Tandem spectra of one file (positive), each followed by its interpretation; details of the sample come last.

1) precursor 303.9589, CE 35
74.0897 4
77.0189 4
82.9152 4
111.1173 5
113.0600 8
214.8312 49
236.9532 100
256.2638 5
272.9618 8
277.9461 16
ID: Reads as inorganic or metal-containing ion. Eluted at 12.8 min.

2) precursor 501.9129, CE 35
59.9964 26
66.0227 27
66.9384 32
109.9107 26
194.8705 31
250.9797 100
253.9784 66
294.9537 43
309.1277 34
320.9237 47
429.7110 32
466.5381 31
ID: Reads as inorganic or metal-containing ion. Eluted at 13.0 min.

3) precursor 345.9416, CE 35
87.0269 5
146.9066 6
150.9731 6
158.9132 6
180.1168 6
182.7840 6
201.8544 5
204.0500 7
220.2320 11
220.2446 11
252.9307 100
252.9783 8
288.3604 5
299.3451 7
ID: Reads as inorganic or metal-containing ion. A better scan would help confirm this. Eluted at 13.0 min.

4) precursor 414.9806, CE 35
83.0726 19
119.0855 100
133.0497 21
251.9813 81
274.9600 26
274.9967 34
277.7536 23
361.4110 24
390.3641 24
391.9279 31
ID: Small ions: 133.0497 C5H9O4+, 119.0855 C9H11+. No formula scored well. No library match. Eluted at 13.2 min.

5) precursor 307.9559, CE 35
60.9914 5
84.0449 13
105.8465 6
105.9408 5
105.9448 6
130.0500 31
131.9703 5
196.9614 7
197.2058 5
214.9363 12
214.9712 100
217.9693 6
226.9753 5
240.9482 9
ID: Reads as inorganic or metal-containing ion. Eluted at 13.3 min.

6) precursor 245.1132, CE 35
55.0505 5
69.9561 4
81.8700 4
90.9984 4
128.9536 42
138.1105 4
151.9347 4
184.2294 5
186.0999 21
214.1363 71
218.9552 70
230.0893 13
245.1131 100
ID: Ion formula C10H17N2O5+; adduct and structure open. A better scan would help confirm this. Much of the strong signal is not assigned to this ion. The spectrum may be mixed. Eluted at 13.4 min.

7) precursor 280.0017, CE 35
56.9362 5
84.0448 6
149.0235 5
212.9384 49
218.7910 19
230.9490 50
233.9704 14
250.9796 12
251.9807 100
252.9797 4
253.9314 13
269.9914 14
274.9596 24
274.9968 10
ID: Reads as inorganic or metal-containing ion. Eluted at 13.4 min.

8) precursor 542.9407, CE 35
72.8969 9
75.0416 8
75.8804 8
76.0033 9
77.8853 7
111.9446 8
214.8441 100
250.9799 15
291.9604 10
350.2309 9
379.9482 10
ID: Reads as inorganic or metal-containing ion. Eluted at 13.7 min.

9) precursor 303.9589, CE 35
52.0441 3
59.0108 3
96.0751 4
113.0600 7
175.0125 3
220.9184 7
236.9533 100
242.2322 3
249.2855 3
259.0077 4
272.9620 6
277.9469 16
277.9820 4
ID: Reads as inorganic or metal-containing ion. Eluted at 13.8 min.

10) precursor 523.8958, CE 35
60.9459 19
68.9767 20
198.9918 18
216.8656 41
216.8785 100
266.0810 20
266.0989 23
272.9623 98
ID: Reads as inorganic or metal-containing ion. Eluted at 13.9 min.

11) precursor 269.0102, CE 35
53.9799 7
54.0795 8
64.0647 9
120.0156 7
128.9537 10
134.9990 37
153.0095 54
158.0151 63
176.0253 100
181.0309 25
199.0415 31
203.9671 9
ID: Reads as metal adduct ion. Eluted at 13.9 min.

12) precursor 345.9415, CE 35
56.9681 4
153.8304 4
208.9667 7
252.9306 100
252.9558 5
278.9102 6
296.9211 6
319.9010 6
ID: Reads as inorganic or metal-containing ion. Eluted at 14.1 min.

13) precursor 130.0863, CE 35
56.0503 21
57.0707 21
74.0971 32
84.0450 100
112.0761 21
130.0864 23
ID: Losses from the precursor: C2H6O to 84.0450. Likely formula C6H11NO2 ([M+H]+, ion C6H12NO2+). The spectrum may be mixed. Eluted at 14.2 min.

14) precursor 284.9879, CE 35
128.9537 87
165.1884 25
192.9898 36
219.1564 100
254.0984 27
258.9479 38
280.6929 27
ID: Reads as inorganic or metal-containing ion. A better scan would help confirm this. Eluted at 14.3 min.

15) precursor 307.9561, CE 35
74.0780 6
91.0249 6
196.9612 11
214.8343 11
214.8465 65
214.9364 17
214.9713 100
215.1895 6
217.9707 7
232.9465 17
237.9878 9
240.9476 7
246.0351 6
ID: Reads as inorganic or metal-containing ion. Eluted at 14.3 min.

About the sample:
Mass spectrometer: Q Exactive
Preparation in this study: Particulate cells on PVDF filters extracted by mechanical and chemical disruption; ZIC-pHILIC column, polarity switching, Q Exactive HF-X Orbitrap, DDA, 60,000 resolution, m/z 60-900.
Latitude and longitude as deposited: 48.15 N, 123.01 W
Setting: Puget Sound seawater, 8 m depth, summer
Material: marine particulate matter on filter
Method: HILIC positive mode DDA
Dose: 90 nM
Time: 6 hours
Treatment: 13C7,15N-labelled homarine
Data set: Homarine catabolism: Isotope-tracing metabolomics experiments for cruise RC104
